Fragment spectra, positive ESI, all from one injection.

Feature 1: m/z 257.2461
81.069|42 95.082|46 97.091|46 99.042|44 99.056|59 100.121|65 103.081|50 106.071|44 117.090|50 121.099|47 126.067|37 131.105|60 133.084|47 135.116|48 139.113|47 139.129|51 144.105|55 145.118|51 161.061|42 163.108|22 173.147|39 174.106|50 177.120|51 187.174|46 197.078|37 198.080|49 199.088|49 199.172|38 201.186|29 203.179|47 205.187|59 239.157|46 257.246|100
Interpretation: Ion formula probably C16H33O2+. A better scan would help confirm this. Much of the strong signal is not assigned to this ion. It comes off at 2.8 min.

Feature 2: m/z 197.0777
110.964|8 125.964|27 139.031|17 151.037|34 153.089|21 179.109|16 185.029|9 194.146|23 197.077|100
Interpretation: Composition C8H14NaO4+; not identified further. Another ion of the same compound would help confirm this. It comes off at 2.8 min.

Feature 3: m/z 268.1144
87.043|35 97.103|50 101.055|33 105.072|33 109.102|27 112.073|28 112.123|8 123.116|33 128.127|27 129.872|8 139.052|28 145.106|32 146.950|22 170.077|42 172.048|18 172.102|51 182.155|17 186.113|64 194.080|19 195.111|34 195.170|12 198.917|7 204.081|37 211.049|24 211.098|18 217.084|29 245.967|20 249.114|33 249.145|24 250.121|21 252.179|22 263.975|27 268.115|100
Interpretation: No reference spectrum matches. No formula scored well. Fragments with one fitting formula: 109.102 C8H13+, 87.043 C4H7O2+. It comes off at 2.9 min.

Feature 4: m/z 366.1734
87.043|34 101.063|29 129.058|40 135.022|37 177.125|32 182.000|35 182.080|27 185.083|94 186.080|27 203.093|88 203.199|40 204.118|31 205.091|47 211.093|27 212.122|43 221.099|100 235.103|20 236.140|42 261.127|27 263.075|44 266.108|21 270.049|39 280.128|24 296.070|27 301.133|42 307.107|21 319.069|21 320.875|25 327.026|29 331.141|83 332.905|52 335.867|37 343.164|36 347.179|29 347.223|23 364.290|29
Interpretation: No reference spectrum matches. No formula scored well. Precursor loses C6H10O5 to 204.118. Fragments with one fitting formula: 87.043 C4H7O2+. It comes off at 3.0 min.

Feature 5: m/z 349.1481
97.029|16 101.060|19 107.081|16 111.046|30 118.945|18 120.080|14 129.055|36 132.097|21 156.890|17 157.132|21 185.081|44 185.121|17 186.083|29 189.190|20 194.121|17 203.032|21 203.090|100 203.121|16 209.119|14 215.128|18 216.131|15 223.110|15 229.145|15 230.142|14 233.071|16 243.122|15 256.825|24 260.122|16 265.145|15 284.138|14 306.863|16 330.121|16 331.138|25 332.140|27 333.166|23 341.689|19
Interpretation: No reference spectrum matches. No formula scored well. Precursor loses H2O to 331.138, C6H10O4 to 203.090. It comes off at 3.0 min.

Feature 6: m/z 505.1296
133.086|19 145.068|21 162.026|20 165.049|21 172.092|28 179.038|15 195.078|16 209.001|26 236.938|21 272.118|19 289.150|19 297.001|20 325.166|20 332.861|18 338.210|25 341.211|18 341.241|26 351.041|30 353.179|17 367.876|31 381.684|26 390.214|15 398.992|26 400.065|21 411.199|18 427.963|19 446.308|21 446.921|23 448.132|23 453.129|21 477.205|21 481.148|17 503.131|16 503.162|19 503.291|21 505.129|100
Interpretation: Ion formula probably C22H26NaO12+. Another ion of the same compound would help confirm this. Much of the strong signal is not assigned to this ion. It comes off at 2.9 min.

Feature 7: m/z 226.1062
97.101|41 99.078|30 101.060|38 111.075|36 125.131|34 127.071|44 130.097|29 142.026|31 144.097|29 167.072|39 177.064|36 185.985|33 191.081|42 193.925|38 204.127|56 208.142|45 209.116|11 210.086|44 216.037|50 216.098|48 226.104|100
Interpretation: Ion formula probably C9H17NNaO4+. Another ion of the same compound would help confirm this. Much of the strong signal is not assigned to this ion. It comes off at 2.7 min.

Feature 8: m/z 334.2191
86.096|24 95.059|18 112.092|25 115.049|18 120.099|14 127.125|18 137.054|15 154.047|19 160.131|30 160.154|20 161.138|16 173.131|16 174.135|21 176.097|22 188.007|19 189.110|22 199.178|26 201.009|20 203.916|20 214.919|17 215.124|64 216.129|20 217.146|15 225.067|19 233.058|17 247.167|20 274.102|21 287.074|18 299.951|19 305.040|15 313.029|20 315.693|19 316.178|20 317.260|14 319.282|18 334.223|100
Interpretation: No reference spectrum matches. No formula scored well. Fragments with one fitting formula: 115.049 C4H7N2O2+, 86.096 C5H12N+. Possible markers: 86.096 (leucine or isoleucine immonium). It comes off at 2.7 min.

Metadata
Source: Homo sapiens
Acquired on: maXis
Material: skin swab, Arm
Clinical group: healthy
Method: C18 positive ESI, maXis Q-TOF
Time: week 0
Treatment: personal products before study
Title: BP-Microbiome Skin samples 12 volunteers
